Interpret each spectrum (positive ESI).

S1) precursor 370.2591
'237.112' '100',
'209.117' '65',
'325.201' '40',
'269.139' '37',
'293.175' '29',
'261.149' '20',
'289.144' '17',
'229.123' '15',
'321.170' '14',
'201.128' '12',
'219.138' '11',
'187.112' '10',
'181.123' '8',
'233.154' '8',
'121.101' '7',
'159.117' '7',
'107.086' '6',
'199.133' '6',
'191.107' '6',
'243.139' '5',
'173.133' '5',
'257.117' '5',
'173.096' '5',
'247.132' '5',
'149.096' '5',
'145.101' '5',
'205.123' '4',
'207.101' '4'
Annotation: Losses from the precursor: C2H7N to 325.201. Tentative composition C20H36NO5+. RT 10.0 min.

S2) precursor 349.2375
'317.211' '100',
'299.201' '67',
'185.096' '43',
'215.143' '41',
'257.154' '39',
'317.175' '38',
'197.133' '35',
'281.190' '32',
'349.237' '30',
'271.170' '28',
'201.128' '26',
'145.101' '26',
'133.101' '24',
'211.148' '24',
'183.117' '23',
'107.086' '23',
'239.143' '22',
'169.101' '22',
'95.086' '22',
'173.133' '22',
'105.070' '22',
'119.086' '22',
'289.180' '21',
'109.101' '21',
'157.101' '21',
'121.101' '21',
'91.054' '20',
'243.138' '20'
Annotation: Losses from the precursor: CH4O to 317.211. Ion C21H33O4+, likely [M+H]+ of C21H32O4; structure open. RT 10.1 min.

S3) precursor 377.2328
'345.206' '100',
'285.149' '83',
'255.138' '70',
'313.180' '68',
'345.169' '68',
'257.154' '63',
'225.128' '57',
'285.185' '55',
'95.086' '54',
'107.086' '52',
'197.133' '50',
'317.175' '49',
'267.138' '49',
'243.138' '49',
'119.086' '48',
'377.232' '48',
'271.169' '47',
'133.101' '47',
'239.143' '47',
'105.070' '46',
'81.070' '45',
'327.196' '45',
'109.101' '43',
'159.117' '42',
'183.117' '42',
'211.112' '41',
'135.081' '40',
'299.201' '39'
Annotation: Losses from the precursor: CH4O to 345.206. Ion C22H33O5+, likely [M+H]+ of C22H32O5; structure open. RT 10.1 min.

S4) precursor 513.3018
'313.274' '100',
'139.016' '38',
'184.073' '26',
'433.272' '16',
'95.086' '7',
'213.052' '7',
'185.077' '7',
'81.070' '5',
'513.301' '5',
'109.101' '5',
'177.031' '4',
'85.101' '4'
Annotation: Small ions: 95.086 C7H11+, 81.070 C6H9+. Formula: undetermined. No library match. RT 10.0 min.

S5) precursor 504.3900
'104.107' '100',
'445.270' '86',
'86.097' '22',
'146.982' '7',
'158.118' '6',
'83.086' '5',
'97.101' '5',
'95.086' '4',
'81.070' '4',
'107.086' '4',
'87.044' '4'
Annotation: Small ions: 158.118 C8H16NO2+, 104.107 C5H14NO+, 86.097 C5H12N+. Formula: undetermined. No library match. RT 10.1 min.

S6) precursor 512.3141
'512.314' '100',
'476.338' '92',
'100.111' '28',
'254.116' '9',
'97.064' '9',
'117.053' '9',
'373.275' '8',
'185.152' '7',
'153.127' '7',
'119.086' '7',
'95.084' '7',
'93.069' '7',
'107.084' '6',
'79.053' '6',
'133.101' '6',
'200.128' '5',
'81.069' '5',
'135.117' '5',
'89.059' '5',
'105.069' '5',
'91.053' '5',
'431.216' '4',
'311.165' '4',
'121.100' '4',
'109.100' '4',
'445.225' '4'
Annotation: Losses from the precursor: HCl to 476.338. Small ions: 153.127 C10H17O+, 135.117 C10H15+, 133.101 C10H13+, 119.086 C9H11+. Formula: undetermined. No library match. RT 9.8 min.

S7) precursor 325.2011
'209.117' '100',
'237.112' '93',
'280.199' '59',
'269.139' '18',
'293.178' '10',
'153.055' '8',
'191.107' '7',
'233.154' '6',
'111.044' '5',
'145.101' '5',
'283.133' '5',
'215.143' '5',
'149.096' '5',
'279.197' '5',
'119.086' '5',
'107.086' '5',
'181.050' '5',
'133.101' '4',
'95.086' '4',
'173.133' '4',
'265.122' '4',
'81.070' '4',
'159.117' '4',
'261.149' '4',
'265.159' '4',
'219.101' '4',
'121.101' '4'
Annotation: Losses from the precursor: C4H8 to 269.139. Ion C18H29O5+, likely [M+H]+ of C18H28O5; structure open. RT 10.1 min.

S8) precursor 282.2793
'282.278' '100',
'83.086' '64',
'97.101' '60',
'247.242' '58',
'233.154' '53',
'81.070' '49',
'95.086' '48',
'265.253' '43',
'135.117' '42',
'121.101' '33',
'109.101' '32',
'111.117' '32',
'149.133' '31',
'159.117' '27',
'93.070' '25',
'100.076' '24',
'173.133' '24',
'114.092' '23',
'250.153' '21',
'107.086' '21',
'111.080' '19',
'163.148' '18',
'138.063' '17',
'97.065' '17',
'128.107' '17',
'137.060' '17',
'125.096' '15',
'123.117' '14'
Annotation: Losses from the precursor: NH3 to 265.253, H2O + NH3 to 247.242. A weak lead: FA 18:1 amide, C18H35NO, [M+H]+. RT 10.1 min.

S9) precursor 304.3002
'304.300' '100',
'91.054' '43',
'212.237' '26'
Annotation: Benzododecinium, CCCCCCCCCCCC[N+](C)(C)Cc1ccccc1 or a close isomer (C21H38N, [M]+). Class: Benzene and substituted derivatives. RT 9.7 min.
Ranked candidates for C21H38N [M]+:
Benzododecinium, CCCCCCCCCCCC[N+](C)(C)Cc1ccccc1 (0.97)
something else (0.03)

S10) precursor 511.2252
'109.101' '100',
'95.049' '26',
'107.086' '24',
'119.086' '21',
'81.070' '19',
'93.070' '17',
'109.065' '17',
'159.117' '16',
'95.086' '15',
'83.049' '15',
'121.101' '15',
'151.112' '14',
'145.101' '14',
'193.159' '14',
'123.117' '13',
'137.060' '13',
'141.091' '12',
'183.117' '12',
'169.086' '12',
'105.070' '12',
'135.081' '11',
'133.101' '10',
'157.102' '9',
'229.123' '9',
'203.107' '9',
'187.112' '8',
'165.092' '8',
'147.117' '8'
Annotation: Tentative composition C29H36O6P+. This scan alone may not settle the call. RT 10.1 min.

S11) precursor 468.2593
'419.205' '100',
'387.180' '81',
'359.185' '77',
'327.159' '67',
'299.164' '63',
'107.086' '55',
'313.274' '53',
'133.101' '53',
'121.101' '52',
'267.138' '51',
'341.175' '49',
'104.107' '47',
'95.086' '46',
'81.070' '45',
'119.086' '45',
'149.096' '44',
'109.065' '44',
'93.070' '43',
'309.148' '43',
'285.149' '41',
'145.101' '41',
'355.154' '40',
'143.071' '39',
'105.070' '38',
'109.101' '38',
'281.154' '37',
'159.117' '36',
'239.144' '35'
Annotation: The ion is C24H38NO8+. RT 10.1 min.

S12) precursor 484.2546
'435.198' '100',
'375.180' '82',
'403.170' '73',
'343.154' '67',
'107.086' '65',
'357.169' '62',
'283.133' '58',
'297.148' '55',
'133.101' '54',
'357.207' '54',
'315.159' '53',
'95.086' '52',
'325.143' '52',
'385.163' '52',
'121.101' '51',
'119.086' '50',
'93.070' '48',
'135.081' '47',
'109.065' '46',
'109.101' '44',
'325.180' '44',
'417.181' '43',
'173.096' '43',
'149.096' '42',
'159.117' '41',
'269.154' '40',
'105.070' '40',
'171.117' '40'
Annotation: Ion C24H38NO9+, likely [M+NH4]+ of C24H34O9; structure open. RT 9.8 min.

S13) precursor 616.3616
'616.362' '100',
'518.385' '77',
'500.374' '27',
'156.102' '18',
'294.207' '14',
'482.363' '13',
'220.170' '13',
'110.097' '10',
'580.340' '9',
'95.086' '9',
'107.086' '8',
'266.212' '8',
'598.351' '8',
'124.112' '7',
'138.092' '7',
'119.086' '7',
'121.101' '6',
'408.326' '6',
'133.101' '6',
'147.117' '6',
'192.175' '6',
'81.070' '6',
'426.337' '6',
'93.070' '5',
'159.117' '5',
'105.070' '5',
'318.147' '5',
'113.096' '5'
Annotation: Losses from the precursor: 2 H2O to 580.340, H3PO4 to 518.385. Small ions: 156.102 C8H14NO2+, 124.112 C8H14N+, 110.097 C7H12N+, 107.086 C8H11+, 95.086 C7H11+. Formula: undetermined. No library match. RT 9.9 min.

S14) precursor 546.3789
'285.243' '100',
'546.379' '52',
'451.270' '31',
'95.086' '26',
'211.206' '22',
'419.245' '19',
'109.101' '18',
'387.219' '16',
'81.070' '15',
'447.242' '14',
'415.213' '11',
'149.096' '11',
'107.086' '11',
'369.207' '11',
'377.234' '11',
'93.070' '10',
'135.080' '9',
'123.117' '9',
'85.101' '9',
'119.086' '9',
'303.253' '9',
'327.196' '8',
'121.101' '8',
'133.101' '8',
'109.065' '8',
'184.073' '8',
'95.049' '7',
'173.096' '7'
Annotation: Tentative composition C32H52NO6+. RT 9.8 min.

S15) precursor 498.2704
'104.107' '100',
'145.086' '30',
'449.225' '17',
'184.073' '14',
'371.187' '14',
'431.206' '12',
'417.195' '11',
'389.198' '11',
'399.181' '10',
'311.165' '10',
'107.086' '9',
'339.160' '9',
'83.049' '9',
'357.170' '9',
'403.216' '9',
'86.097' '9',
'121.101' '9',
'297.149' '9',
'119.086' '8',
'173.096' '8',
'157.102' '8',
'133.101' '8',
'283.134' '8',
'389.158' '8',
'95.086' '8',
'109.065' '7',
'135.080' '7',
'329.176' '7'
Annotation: The ion is C25H40NO9+. This scan alone may not settle the call. RT 9.7 min.

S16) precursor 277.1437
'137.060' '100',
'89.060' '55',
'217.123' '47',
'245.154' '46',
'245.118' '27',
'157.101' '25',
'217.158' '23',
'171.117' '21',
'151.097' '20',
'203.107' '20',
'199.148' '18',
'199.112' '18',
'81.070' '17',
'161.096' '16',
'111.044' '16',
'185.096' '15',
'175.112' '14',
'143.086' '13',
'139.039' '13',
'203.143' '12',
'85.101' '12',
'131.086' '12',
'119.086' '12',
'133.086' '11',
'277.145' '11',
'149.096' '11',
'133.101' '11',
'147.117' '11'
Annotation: Losses from the precursor: CH4O to 245.118, C2H4O2 to 217.123, C2H2O3 to 203.143, C6H10O4 to 131.086. Ion C16H21O4+, likely [M+H]+ of C16H20O4; structure open. RT 9.9 min.

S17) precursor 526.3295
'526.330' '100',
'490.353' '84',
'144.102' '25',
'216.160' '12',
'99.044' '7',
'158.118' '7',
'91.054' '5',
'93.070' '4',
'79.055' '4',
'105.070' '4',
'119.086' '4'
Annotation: Tentative composition C28H49NO6P+. Another ion of the same compound would help confirm this. RT 10.0 min.

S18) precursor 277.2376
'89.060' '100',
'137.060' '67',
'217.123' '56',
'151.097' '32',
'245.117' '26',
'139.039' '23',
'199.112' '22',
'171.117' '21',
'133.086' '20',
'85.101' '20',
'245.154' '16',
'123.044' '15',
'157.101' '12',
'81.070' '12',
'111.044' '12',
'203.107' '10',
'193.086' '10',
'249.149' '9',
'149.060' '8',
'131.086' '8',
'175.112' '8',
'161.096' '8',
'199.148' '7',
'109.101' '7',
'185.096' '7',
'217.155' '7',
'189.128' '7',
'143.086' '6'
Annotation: Tentatively 2-[2-(2-nonoxyethoxy)ethoxy]ethanol, CCCCCCCCCOCCOCCOCCO or a related isomer (C15H32O4, [M+H]+). RT 9.9 min.

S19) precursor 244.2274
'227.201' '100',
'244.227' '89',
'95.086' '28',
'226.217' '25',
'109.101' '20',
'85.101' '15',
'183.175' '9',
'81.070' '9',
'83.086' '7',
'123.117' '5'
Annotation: Losses from the precursor: NH3 to 227.201, H2O to 226.217. Tentatively N-lauroylethanolamine, CCCCCCCCCCCC(=O)NCCO or a related isomer (C14H29NO2, [M+H]+). Class: Organonitrogen compounds. RT 9.7 min.
Ranked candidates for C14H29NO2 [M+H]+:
N-lauroylethanolamine, CCCCCCCCCCCC(=O)NCCO (0.52)
N-(3-hydroxypropyl)undecanamide, CCCCCCCCCCC(=O)NCCCO (0.11)
2-aminoethyl dodecanoate, CCCCCCCCCCCC(=O)OCCN (0.05)
something else (0.32)

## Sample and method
Source given for the study: Ocean Environmental Samples
Mass spectrometer: Q Exactive
Method: Q Exactive
Data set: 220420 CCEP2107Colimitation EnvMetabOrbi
Tags: Ocean
MassIVE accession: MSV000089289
